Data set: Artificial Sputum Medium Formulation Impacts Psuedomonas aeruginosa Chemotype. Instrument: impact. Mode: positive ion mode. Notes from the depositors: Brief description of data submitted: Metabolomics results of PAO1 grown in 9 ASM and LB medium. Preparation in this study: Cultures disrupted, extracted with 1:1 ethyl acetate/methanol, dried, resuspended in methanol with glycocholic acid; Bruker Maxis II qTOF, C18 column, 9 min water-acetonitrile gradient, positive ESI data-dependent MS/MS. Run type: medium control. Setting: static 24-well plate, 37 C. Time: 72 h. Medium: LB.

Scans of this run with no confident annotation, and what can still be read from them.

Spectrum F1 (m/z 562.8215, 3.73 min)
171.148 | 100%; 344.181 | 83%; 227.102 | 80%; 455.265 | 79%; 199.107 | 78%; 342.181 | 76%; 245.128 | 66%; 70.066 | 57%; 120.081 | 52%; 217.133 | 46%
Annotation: Fragments with one fitting formula: 120.081 C8H10N+, 70.066 C4H8N+. Often a marker: 120.081 (phenylalanine immonium), 70.066 (proline immonium); isomers are possible. Formula: undetermined. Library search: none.

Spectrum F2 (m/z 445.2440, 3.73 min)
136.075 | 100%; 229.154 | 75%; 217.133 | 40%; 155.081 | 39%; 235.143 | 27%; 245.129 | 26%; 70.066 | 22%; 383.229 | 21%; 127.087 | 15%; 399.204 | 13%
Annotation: Losses from the precursor: C2H6O to 399.204. Fragments with one fitting formula: 70.066 C4H8N+. Often a marker: 70.066 (proline immonium); isomers are possible. Formula candidates: C23H33N4O5+ (score 0.13, explains 96%). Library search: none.

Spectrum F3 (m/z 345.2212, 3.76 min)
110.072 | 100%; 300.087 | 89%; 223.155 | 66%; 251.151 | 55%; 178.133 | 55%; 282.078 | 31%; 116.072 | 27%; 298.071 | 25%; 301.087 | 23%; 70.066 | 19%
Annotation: Fragments with one fitting formula: 116.072 C5H10NO2+, 70.066 C4H8N+. Often a marker: 70.066 (proline immonium); isomers are possible. Formula: undetermined. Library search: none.

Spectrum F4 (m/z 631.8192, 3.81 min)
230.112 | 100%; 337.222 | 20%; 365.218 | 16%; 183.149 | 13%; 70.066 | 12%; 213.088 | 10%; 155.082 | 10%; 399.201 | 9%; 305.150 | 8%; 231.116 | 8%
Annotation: Fragments with one fitting formula: 70.066 C4H8N+. Formula: undetermined. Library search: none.

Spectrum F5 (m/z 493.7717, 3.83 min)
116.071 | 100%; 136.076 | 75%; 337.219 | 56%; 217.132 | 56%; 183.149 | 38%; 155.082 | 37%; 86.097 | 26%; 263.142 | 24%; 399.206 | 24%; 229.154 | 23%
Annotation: Fragments with one fitting formula: 116.071 C5H10NO2+, 86.097 C5H12N+. Often a marker: 86.097 (leucine or isoleucine immonium); isomers are possible. Formula: undetermined. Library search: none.

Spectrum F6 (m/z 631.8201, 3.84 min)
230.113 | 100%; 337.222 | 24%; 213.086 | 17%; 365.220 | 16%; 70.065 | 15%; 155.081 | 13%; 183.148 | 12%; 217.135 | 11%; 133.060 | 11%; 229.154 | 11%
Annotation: Fragments with one fitting formula: 70.065 C4H8N+. Often a marker: 70.065 (proline immonium); isomers are possible. Formula: undetermined. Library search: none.

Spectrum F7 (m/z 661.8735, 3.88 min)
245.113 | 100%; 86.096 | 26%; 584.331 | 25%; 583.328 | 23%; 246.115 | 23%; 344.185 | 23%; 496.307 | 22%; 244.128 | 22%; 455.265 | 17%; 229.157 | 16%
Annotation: Fragments with one fitting formula: 86.096 C5H12N+. Often a marker: 86.096 (leucine or isoleucine immonium); isomers are possible. Formula: undetermined. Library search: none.

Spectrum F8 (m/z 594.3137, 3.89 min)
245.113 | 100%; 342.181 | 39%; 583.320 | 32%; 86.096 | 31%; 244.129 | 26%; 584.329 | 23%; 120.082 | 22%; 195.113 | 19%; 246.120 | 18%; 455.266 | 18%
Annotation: Fragments with one fitting formula: 120.082 C8H10N+, 86.096 C5H12N+. Often a marker: 120.082 (phenylalanine immonium), 86.096 (leucine or isoleucine immonium); isomers are possible. Formula: undetermined. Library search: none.
